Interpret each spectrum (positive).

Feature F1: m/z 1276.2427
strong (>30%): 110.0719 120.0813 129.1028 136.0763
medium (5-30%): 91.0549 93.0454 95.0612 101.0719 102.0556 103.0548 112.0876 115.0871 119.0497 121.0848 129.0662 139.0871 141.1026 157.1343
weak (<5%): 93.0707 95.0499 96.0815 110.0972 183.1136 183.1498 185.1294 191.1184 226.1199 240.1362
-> By mass alone: 129.0662 C5H9N2O2+, 120.0813 C8H10N+, 115.0871 C5H11N2O+, 112.0876 C5H10N3+, 110.0719 C5H8N3+, 103.0548 C8H7+, 102.0556 C4H8NO2+, 101.0719 C4H9N2O+, 95.0612 C5H7N2+, 93.0454 C5H5N2+, 91.0549 C7H7+. No confident formula. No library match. Observed at 360 s.

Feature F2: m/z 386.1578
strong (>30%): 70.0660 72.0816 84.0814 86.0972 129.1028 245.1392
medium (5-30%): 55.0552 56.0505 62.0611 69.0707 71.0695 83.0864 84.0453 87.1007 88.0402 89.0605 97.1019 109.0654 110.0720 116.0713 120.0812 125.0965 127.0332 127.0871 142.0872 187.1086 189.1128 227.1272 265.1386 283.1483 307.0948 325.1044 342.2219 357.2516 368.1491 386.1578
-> Losses from the precursor: H2O to 368.1491, C2H8NO4P to 245.1392. By mass alone: 142.0872 C7H12NO2+, 120.0812 C8H10N+, 116.0713 C5H10NO2+, 110.0720 C5H8N3+, 109.0654 C7H9O+, 97.1019 C7H13+, 89.0605 C4H9O2+, 88.0402 C3H6NO2+, 86.0972 C5H12N+, 84.0814 C5H10N+, 84.0453 C4H6NO+, 83.0864 C6H11+, 72.0816 C4H10N+, 70.0660 C4H8N+, 69.0707 C5H9+, 62.0611 C2H8NO+, 56.0505 C3H6N+, 55.0552 C4H7+. No confident formula. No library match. Observed at 137 s.

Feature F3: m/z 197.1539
strong (>30%): 55.0552 [C4H7+] 67.0551 [C5H7+] 81.0707 [C6H9+] 85.0291 [C4H5O2+] 95.0862 [C7H11+] 109.1018 [C8H13+ (loss of C4H8O2)] 111.9852 132.9593 150.9706 155.9748 173.9867
medium (5-30%): 52.9411 57.0344 [C3H5O+] 57.0708 [C4H9+] 69.0707 [C5H9+] 70.9587 71.0501 [C4H7O+] 72.9380 79.0550 [C6H7+] 81.0343 [C5H5O+] 90.9484 91.0552 [C7H7+] 93.0705 [C7H9+] 95.0497 [C6H7O+] 105.0706 [C8H9+ (loss of C4H12O2)] 107.0860 [C8H11+ (loss of C4H10O2)] 113.9642 119.0859 [C9H11+ (loss of C3H10O2)] 120.9516 129.9956 133.1015 [C10H13+ (loss of C2H8O2)] 135.1173 [C10H15+ (loss of C2H6O2)] 141.0699 161.1329 [C12H17+ (loss of 2 H2O)] 179.1437 [C12H19O+ (loss of H2O)] 197.1548 [C12H21O2+ precursor]
-> Ion formula probably C12H21O2+. (p = 0.86). Observed at 417 s.

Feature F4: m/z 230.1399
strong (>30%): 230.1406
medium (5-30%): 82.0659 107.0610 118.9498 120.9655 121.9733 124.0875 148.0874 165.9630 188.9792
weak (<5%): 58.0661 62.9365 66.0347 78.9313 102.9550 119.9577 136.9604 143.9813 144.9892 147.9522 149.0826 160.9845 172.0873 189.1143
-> Ion formula probably C12H16N5+. Observed at 339 s.

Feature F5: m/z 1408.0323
strong (>30%): 184.0738 [C5H15NO4P+]
medium (5-30%): 125.0003 [C2H6O4P+] 704.5197 1408.0483 [C76H149N2O16P2+ precursor]
weak (<5%): 98.9848 [H4O4P+]
-> Probably PC 30:1, C38H74NO8P, as [2M+H]+. Another ion of the same compound would help confirm this. (p = 0.76). Observed at 220 s.

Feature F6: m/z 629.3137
strong (>30%): 70.0660 [C4H8N+] 86.0972 [C5H12N+] 173.0927 [C7H13N2O3+] 344.1459
medium (5-30%): 72.0816 [C4H10N+] 84.0452 [C4H6NO+] 84.0815 [C5H10N+] 110.0718 [C5H8N3+] 129.1028 [C6H13N2O+] 183.1135 [C9H15N2O2+] 201.1240 [C9H17N2O3+] 229.1188 [C10H17N2O4+] 429.2354 457.2306 [C20H33N4O8+]
-> C27H45N6O11+; most likely C27H44N6O11 as [M+H]+. No structure assigned. Likely class: Polypeptides. (p = 0.88). Observed at 135 s.

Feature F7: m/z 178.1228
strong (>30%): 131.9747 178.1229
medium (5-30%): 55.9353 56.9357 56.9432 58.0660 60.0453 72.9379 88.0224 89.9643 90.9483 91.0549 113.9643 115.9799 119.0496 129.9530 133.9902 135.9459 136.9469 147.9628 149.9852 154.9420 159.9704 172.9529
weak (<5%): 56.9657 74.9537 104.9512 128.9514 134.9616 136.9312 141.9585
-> Likely inorganic or metal-containing ion. This scan alone may not settle the call. (p = 0.78). Observed at 446 s.

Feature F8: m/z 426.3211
strong (>30%): 121.0289 [C7H5O2+] 278.1294 355.2638 [C24H35O2+ (loss of H9NO3)]
medium (5-30%): 101.0604 [C5H9O2+] 200.0824 373.2746 [C24H37O3+ (loss of 2 H2O + NH3)]
-> Likely cholic acid, CC(CCC(=O)O)C1CCC2C3C(O)CC4CC(O)CCC4(C)C3CC(O)C12C or a close isomer (C24H40O5, [M+NH4]+). Likely class: Steroids and steroid derivatives. (p = 0.76). Observed at 162 s.
Possible structures for C24H40O5 [M+NH4]+ (probability): avicholic acid, CC(CCC(=O)O)C1C(O)CC2C3C(O)CC4CC(O)CCC4(C)C3CCC21C, p=0.11; cholic acid, CC(CCC(=O)O)C1CCC2C3C(O)CC4CC(O)CCC4(C)C3CC(O)C12C, p=0.07; Muricholic acid, CC(CCC(=O)O)C1CCC2C3C(O)C(O)C4CC(O)CCC4(C)C3CCC12C, p=0.04; other, p=0.78

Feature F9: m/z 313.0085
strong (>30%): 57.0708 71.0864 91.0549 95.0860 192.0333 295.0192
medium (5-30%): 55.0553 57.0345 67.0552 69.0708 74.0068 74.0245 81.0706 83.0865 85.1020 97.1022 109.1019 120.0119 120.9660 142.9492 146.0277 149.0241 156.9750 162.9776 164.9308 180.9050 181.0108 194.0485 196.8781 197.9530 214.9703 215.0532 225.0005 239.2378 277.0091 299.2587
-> By mass alone: 109.1019 C8H13+, 97.1022 C7H13+, 95.0860 C7H11+, 91.0549 C7H7+, 85.1020 C6H13+, 83.0865 C6H11+, 81.0706 C6H9+, 74.0245 C2H4NO2+, 71.0864 C5H11+, 69.0708 C5H9+, 67.0552 C5H7+, 57.0708 C4H9+, 57.0345 C3H5O+, 55.0553 C4H7+. No confident formula. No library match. Observed at 24 s.

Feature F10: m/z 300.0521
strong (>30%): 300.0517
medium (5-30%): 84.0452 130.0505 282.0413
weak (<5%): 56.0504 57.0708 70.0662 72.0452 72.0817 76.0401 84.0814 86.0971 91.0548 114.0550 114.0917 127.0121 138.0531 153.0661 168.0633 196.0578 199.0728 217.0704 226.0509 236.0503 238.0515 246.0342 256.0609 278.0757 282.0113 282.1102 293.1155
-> By mass alone: 130.0505 C5H8NO3+, 91.0548 C7H7+, 86.0971 C5H12N+, 84.0814 C5H10N+, 84.0452 C4H6NO+, 76.0401 C2H6NO2+, 72.0817 C4H10N+, 70.0662 C4H8N+, 57.0708 C4H9+, 56.0504 C3H6N+. No confident formula. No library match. Observed at 139 s.

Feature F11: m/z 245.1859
strong (>30%): 86.0971 [C5H12N+]
medium (5-30%): 55.0551 [C4H7+] 69.9217 70.0661 [C4H8N+] 81.0708 [C6H9+] 84.0815 [C5H10N+] 184.0911 245.1882 [C12H25N2O3+ precursor]
weak (<5%): 67.0552 [C5H7+] 69.0708 [C5H9+] 79.0552 [C6H7+] 95.0864 [C7H11+] 113.0352 [C4H5N2O2+] 129.1026 [C6H13N2O+]
-> Likely H-Leu-Ile-OH, CCC(C)C(NC(=O)C(N)CC(C)C)C(=O)O or a close isomer (C12H24N2O3, [M+H]+). Likely class: Carboxylic acids and derivatives. (p = 0.72). Observed at 137 s.
Possible structures for C12H24N2O3 [M+H]+ (probability): H-Leu-Ile-OH, CCC(C)C(NC(=O)C(N)CC(C)C)C(=O)O, p=0.10; Leucylleucine, CC(C)CC(N)C(=O)NC(CC(C)C)C(=O)O, p=0.05; H-Ile-Leu-OH, CCC(C)C(N)C(=O)NC(CC(C)C)C(=O)O, p=0.05; Isoleucylisoleucine, CCC(C)C(N)C(=O)NC(C(=O)O)C(C)CC, p=0.04; other, p=0.76

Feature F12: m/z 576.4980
strong (>30%): 219.1749 [C15H23O+] 298.3111 [C19H40NO+] 576.5012 [C36H66NO4+ precursor]
medium (5-30%): 57.0708 [C4H9+] 67.0551 [C5H7+] 70.0660 [C4H8N+] 71.0863 [C5H11+] 81.0707 [C6H9+] 88.0400 [C3H6NO2+] 88.0764 [C4H10NO+] 95.0863 [C7H11+] 102.0921 [C5H12NO+] 104.1078 [C5H14NO+] 184.0740 [C9H12O4+•] 203.1436 [C14H19O+] 391.3213 [C25H43O3+]
weak (<5%): 55.0552 [C4H7+] 69.0707 [C5H9+] 79.0550 [C6H7+] 83.0862 [C6H11+] 85.1020 [C6H13+] 86.0972 [C5H12N+] 87.0448 [C4H7O2+] 93.0704 [C7H9+] 98.9848 106.0504 [C3H8NO3+] 109.1019 [C8H13+] 316.3211
-> Ion formula probably C36H66NO4+. The call may need more than this one scan. (p = 0.55). Observed at 194 s.

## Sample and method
Source: Mus musculus
Acquired on: Q Exactive Plus
Preparation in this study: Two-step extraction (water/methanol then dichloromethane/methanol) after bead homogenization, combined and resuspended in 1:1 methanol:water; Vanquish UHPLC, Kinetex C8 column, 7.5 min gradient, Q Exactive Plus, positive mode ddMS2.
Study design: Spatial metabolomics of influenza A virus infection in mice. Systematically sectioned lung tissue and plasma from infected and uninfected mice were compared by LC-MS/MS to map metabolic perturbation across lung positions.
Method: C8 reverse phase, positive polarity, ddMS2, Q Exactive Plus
Latitude and longitude as deposited: 35.19 N, 97.44 W
Health: healthy
Material: lung tissue
Treatment: uninfected control
Extract: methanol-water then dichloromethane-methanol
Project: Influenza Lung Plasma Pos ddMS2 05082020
